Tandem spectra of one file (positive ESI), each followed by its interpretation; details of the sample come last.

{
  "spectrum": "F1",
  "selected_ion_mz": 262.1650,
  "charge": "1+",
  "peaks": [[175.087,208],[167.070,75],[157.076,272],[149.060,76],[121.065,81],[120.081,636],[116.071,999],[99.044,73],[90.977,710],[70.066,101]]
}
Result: Small ions: 157.076 C10H9N2+, 116.071 C5H10NO2+, 99.044 C5H7O2+, 70.066 C4H8N+. Eluted at 1.7 min.

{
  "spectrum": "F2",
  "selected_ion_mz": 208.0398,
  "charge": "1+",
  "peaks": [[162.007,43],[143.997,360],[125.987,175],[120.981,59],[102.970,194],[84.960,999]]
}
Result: Probably not a sample metabolite as such: calcium adduct ion, CaC7H10N3O2+. Eluted at 1.8 min.

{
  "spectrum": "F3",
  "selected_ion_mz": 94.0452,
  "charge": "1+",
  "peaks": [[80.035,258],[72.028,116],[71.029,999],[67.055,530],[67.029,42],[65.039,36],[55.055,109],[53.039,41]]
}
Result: No confident match or formula. Eluted at 1.5 min.

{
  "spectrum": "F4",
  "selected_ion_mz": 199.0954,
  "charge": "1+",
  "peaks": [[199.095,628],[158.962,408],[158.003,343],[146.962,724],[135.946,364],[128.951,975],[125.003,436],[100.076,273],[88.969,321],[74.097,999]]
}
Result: Unknown. Eluted at 1.9 min.

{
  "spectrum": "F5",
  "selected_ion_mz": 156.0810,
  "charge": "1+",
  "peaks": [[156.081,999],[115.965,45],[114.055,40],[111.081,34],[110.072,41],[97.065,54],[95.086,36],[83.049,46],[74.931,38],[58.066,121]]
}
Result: Unknown. Eluted at 1.8 min.

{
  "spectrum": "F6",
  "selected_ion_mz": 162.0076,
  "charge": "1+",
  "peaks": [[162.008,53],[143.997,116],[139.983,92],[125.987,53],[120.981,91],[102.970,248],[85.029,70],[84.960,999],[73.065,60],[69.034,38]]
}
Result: Likely metal adduct ion. Eluted at 1.6 min.

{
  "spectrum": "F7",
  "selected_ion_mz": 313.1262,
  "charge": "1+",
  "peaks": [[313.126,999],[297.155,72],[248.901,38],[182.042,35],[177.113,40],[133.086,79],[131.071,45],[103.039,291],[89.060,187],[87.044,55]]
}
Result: Probably not a sample metabolite as such: magnesium adduct ion, MgC15H22O4Na+. Eluted at 1.6 min.

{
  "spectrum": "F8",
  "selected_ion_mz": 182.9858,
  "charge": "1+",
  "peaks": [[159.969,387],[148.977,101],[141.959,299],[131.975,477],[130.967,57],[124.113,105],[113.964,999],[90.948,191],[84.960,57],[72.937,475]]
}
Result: Likely inorganic or metal-containing ion. Eluted at 1.6 min.

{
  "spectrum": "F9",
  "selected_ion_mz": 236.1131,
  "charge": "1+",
  "peaks": [[172.978,55],[160.069,105],[159.065,999,"C7H11O4+ loss of C2H7NO2"],[90.977,65],[88.076,140],[57.034,83,"C3H5O+"]]
}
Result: [M+NH4]+ of C9H14O6, probably triacetin, CC(=O)OCC(COC(C)=O)OC(C)=O. Eluted at 1.5 min.
Ranked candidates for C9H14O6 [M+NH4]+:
- triacetin, CC(=O)OCC(COC(C)=O)OC(C)=O 0.87
- something else 0.13

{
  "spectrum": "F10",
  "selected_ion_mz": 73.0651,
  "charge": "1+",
  "peaks": [[73.065,416,"C4H9O+ precursor"],[57.058,228],[56.058,72],[56.050,67],[55.055,999,"C4H7+ loss of H2O"],[53.003,67]]
}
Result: C4H9O+; most likely C4H8O as [M+H]+. No structure assigned. Eluted at 1.6 min.
Ranked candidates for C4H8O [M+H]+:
- Tetrahydrofuran, C1CCOC1 0.34
- Butanone, CCC(C)=O 0.08
- 2-methylpropanal, CC(C)C=O 0.06
- Cyclobutanol, OC1CCC1 0.03
- something else 0.49

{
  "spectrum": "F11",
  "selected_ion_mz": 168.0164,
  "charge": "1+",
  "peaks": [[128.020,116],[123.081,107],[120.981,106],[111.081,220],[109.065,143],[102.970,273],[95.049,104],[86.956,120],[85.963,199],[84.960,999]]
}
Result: Not annotated. Eluted at 1.9 min.

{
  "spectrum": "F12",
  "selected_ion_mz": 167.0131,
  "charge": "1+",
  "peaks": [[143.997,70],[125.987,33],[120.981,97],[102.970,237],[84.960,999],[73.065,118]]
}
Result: Likely inorganic or metal-containing ion. Eluted at 1.6 min.

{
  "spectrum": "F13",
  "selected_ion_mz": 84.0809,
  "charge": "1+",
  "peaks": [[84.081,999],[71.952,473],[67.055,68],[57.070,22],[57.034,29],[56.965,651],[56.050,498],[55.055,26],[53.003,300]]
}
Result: Ion formula C5H10N+; adduct and structure open. Eluted at 1.7 min.

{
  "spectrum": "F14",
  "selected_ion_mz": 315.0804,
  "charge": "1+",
  "peaks": [[315.080,999,"C10H16N2NaO8+ precursor"],[257.075,49,"C8H14N2NaO6+ loss of C2H2O2"],[216.123,126],[182.043,108,"C6H9NNaO4+"],[159.065,40,"C7H11O4+"],[133.086,42,"C6H13O3+"],[103.039,126,"C4H7O3+"],[89.060,115,"C4H9O2+"],[87.044,57,"C4H7O2+"],[85.029,55,"C4H5O2+"]]
}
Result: Ion formula C10H16N2NaO8+; adduct and structure open. Likely class: Carboxylic acids and derivatives. Eluted at 1.5 min.

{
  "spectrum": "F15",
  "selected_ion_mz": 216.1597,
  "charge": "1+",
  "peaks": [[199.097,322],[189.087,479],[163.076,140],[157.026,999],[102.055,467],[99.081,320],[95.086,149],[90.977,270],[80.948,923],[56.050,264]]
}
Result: C11H22NO3+; most likely C11H21NO3 as [M+H]+. No structure assigned. Much of the strong signal is not assigned to this ion. Eluted at 1.8 min.

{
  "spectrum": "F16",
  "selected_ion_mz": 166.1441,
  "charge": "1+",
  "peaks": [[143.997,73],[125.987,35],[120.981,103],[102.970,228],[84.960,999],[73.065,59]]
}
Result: C7H20NO3+; most likely C7H16O3 as [M+NH4]+. No structure assigned. Much of the strong signal is not assigned to this ion. Eluted at 1.6 min.

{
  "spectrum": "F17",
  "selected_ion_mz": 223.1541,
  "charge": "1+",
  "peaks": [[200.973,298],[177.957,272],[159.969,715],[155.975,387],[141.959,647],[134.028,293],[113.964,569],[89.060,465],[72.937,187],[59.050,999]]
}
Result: C10H23O5+; most likely C10H22O5 as [M+H]+. No structure assigned. Much of the strong signal is not assigned to this ion. Eluted at 1.7 min.

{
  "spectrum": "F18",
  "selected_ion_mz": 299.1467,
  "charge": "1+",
  "peaks": [[299.147,999,"C13H24NaO6+ precursor"],[283.175,27],[269.163,19],[207.100,161,"C10H16NaO3+ loss of C3H8O3"],[196.127,23],[195.123,24,"C8H19O5+"],[171.796,17],[133.086,74,"C6H13O3+"],[115.037,65,"C3H8NaO3+"],[89.060,99,"C4H9O2+"]]
}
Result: C13H24NaO6+; most likely C13H24O6 as [M+Na]+. No structure assigned. A better scan would help confirm this. Eluted at 1.7 min.

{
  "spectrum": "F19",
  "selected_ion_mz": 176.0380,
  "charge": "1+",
  "peaks": [[176.038,35,"C6H10NO3S+ precursor"],[135.031,45],[134.027,999,"C4H8NO2S+ loss of C2H2O"],[130.033,69,"C5H8NOS+ loss of CH2O2"],[125.003,33],[102.055,103,"C4H8NO2+ loss of C2H2OS"],[88.022,693,"C3H6NS+ loss of C3H4O3"]]
}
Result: Tentative composition C6H10NO3S+. Likely class: Carboxylic acids and derivatives. Eluted at 1.7 min.

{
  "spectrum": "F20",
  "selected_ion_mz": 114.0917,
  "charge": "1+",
  "peaks": [[114.092,999,"C6H12NO+ precursor"],[97.065,83,"C6H9O+ loss of NH3"],[96.081,121,"C6H10N+ loss of H2O"],[86.060,112,"C4H8NO+ loss of C2H4"],[80.035,81],[73.065,83,"C4H9O+ loss of C2H3N"],[72.937,216],[72.081,94,"C4H10N+ loss of C2H2O"],[71.029,388],[69.070,284,"C5H9+ loss of CH3NO"]]
}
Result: C6H12NO+; most likely C6H11NO as [M+H]+. No structure assigned. Eluted at 1.7 min.

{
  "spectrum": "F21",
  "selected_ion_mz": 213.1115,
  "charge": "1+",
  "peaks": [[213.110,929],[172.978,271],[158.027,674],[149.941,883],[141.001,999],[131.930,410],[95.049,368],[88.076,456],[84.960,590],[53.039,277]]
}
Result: Small ions: 95.049 C6H7O+, 88.076 C4H10NO+, 53.039 C4H5+. Eluted at 1.6 min.

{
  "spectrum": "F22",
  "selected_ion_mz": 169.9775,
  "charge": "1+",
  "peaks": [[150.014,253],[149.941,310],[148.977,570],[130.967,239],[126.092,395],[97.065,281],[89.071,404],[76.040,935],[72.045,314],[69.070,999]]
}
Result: Unassigned. Eluted at 1.7 min.

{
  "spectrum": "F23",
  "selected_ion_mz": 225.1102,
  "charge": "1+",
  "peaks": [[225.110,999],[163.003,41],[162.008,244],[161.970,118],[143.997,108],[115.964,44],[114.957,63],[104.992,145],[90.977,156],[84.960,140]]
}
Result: Tentative composition C10H18NaO4+. Eluted at 1.5 min.

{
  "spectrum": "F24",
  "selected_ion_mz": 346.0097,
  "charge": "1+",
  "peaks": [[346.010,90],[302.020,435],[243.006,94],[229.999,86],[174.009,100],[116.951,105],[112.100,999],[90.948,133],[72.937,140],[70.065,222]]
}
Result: Probably not a sample metabolite as such: iron adduct ion, FeC10H14N2O8+. Eluted at 1.8 min.

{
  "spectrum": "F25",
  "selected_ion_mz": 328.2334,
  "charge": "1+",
  "peaks": [[328.233,68,"C14H34NO7+ precursor"],[284.179,68],[283.175,978,"C12H27O7+ loss of C2H7N"],[243.866,39],[239.149,53,"C10H23O6+ loss of C4H11NO"],[195.123,54,"C8H19O5+"],[177.113,424,"C8H17O4+"],[133.086,813,"C6H13O3+"],[132.946,39],[89.060,999,"C4H9O2+"]]
}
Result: Tentatively CCOCCOCCOCCOCCOCCOCCO (C14H30O7, [M+NH4]+). Likely class: Organooxygen compounds. Eluted at 1.5 min.
Ranked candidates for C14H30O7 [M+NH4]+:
- CCOCCOCCOCCOCCOCCOCCO 0.63
- something else 0.37

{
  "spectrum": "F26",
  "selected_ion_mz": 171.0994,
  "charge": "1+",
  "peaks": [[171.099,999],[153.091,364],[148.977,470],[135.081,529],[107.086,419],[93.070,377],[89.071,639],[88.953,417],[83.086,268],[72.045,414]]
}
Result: Ion formula C7H16NaO3+; adduct and structure open. Another ion of the same compound would help confirm this. Eluted at 1.6 min.

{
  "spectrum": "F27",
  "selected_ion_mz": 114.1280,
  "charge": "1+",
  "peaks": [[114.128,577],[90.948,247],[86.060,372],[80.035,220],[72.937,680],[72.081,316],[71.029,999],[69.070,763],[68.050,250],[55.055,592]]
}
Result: C7H16N+; most likely C7H15N as [M+H]+. No structure assigned. Eluted at 1.8 min.

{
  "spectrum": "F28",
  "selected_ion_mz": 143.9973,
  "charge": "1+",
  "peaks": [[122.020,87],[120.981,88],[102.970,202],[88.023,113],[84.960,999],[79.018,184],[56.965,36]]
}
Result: Likely inorganic or metal-containing ion. A better scan would help confirm this. Eluted at 1.6 min.

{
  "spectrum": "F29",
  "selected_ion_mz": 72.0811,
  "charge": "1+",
  "peaks": [[72.081,999,"C4H10N+ precursor"],[57.058,236],[56.058,37],[55.055,884,"C4H7+ loss of NH3"]]
}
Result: Tentative composition C4H10N+. Eluted at 1.7 min.

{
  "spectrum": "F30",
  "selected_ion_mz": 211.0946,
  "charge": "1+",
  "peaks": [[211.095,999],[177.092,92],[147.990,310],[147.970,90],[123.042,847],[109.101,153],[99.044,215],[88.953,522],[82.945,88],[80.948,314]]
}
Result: Tentative composition C9H16NaO4+. Another ion of the same compound would help confirm this. Eluted at 1.8 min.

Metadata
Organism: Mus musculus
MS platform: Q Exactive
Material: blood plasma
Time: 10 weeks
Title: 2018 Mouse intermittent hypoxia (IH) - Blood plasma
